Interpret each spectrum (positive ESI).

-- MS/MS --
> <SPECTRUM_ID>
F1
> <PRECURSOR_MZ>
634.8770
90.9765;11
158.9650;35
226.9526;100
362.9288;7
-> Likely inorganic or metal-containing ion. Eluted at 12.2 min.

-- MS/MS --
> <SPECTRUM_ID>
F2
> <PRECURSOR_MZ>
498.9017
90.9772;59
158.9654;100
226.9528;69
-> Probably not a sample metabolite as such: salt cluster ion, C7H3O10F6Na6+. Eluted at 11.2 min.

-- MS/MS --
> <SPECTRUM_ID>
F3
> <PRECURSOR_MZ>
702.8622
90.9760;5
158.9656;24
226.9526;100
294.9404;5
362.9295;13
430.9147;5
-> Probably not a sample metabolite as such: salt cluster ion, C7H14O21P2Na9+. This scan alone may not settle the call. Eluted at 11.8 min.

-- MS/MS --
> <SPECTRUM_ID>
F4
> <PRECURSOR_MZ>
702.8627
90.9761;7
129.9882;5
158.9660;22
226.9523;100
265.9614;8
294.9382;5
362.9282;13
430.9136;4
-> Probably not a sample metabolite as such: salt cluster ion, C7H14O21P2Na9+. This scan alone may not settle the call. Eluted at 10.7 min.

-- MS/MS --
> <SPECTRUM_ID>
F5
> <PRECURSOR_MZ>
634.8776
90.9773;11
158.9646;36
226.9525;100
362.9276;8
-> Likely inorganic or metal-containing ion. Eluted at 11.6 min.

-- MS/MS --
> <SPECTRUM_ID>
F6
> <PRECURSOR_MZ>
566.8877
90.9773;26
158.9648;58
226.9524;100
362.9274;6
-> Likely inorganic or metal-containing ion. Eluted at 11.0 min.

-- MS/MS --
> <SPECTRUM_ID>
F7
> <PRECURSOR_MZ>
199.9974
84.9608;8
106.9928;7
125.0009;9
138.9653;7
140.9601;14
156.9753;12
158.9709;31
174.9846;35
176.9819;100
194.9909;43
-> Likely inorganic or metal-containing ion. Eluted at 12.4 min.

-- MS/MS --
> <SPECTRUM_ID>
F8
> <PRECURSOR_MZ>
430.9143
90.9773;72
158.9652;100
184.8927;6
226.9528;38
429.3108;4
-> Probably not a sample metabolite as such: salt cluster ion, C6H6O12Na7+. Eluted at 10.1 min.

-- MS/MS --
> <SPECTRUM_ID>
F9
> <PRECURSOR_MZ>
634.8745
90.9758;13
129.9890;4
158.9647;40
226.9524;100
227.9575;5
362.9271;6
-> Likely inorganic or metal-containing ion. Eluted at 10.6 min.

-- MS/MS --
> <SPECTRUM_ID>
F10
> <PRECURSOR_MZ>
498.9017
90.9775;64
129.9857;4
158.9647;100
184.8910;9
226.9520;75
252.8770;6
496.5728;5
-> Probably not a sample metabolite as such: salt cluster ion, C7H3O10F6Na6+. Eluted at 10.2 min.

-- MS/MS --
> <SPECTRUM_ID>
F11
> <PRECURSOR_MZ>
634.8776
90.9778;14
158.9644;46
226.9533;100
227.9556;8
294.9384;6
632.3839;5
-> Likely inorganic or metal-containing ion. Eluted at 9.5 min.

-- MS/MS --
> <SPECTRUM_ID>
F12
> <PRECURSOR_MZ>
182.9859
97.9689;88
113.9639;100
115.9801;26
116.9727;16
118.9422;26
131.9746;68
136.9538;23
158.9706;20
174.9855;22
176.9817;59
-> Likely inorganic or metal-containing ion. Eluted at 12.5 min.

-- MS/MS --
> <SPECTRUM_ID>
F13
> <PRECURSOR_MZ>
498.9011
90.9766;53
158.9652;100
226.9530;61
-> Probably not a sample metabolite as such: salt cluster ion, C7H3O10F6Na6+. Eluted at 10.7 min.

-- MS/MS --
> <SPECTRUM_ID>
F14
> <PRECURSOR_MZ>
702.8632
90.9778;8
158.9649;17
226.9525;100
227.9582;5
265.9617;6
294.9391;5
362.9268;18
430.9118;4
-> Probably not a sample metabolite as such: salt cluster ion, C7H14O21P2Na9+. This scan alone may not settle the call. Eluted at 11.3 min.

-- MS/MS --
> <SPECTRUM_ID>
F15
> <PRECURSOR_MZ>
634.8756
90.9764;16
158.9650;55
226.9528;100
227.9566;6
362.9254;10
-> Likely inorganic or metal-containing ion. Eluted at 10.0 min.

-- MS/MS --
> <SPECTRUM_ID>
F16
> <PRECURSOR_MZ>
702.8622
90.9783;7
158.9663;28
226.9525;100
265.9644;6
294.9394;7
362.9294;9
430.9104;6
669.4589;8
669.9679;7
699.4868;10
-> Probably not a sample metabolite as such: salt cluster ion, C7H14O21P2Na9+. This scan alone may not settle the call. Eluted at 10.2 min.

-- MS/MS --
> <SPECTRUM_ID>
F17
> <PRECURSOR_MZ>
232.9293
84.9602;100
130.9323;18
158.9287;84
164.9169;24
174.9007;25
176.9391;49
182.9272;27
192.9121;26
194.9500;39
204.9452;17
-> Likely inorganic or metal-containing ion. Eluted at 12.3 min.

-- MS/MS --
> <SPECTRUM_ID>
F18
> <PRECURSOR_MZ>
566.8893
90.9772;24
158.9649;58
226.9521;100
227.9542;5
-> Likely inorganic or metal-containing ion. Eluted at 12.0 min.

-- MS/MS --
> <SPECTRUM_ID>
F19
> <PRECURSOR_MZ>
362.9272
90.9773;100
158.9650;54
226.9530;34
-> Likely inorganic or metal-containing ion. Eluted at 12.2 min.

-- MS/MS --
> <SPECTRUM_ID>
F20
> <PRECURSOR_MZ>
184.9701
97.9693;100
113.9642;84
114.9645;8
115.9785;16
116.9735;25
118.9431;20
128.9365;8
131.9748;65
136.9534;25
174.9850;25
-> Likely inorganic or metal-containing ion. Eluted at 12.5 min.

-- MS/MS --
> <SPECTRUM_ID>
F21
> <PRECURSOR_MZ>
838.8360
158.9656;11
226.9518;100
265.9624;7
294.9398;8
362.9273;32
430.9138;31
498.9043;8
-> Probably not a sample metabolite as such: salt cluster ion, C12H8O20F6Na11+. Eluted at 11.8 min.

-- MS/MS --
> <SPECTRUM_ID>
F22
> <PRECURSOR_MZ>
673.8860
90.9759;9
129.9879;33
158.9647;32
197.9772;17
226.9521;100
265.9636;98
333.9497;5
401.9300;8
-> Likely inorganic or metal-containing ion. Eluted at 12.0 min.

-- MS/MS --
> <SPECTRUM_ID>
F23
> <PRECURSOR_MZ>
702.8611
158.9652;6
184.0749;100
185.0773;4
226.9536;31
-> Probably not a sample metabolite as such: salt cluster ion, C7H14O21P2Na9+. This scan alone may not settle the call. Eluted at 9.5 min.

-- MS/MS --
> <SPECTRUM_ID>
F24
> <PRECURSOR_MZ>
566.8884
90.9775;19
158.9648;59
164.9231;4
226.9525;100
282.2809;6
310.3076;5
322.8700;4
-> Likely inorganic or metal-containing ion. Eluted at 9.9 min.

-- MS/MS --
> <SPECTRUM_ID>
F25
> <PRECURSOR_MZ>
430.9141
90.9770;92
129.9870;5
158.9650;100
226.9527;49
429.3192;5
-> Probably not a sample metabolite as such: salt cluster ion, C6H6O12Na7+. Eluted at 11.1 min.

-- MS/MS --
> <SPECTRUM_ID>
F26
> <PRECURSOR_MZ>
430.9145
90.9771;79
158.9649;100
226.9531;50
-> Probably not a sample metabolite as such: salt cluster ion, C6H6O12Na7+. Eluted at 12.2 min.

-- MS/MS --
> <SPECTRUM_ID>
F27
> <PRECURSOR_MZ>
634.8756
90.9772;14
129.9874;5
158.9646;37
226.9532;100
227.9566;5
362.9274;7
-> Likely inorganic or metal-containing ion. Eluted at 11.1 min.

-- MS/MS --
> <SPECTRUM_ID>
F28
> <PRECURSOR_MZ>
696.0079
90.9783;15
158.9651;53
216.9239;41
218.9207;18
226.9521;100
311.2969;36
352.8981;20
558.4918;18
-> Likely inorganic or metal-containing ion. Eluted at 10.3 min.

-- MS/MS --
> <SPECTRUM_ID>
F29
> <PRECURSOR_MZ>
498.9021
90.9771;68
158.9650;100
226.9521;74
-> Probably not a sample metabolite as such: salt cluster ion, C7H3O10F6Na6+. Eluted at 11.7 min.

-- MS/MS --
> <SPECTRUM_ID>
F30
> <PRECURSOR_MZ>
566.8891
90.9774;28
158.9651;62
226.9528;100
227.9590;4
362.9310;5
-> Likely inorganic or metal-containing ion. Eluted at 11.5 min.

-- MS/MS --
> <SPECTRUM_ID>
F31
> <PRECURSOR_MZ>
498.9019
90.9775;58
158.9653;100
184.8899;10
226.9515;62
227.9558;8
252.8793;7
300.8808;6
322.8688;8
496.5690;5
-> Probably not a sample metabolite as such: salt cluster ion, C7H3O10F6Na6+. Eluted at 9.6 min.

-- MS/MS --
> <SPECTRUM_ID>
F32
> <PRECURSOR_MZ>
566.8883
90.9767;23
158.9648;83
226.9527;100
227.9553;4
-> Likely inorganic or metal-containing ion. Eluted at 10.4 min.

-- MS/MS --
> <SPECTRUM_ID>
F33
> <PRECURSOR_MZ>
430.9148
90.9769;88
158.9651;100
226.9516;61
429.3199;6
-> Probably not a sample metabolite as such: salt cluster ion, C6H6O12Na7+. Eluted at 11.6 min.

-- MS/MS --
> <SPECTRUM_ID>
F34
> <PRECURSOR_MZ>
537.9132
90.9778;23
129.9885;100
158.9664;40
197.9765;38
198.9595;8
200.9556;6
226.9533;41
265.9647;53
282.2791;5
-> Likely inorganic or metal-containing ion. Eluted at 11.9 min.

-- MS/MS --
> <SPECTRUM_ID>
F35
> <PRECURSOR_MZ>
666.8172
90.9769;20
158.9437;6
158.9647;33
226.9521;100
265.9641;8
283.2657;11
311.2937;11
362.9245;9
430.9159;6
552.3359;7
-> Likely inorganic or metal-containing ion. Eluted at 11.3 min.

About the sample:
Organism: Mus musculus
Mass spectrometer: impact
Preparation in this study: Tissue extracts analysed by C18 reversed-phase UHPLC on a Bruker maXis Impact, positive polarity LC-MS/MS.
Material: vagina
Treatment: Trichomonas colonization
Method: C18 RP-UHPLC positive maXis Impact
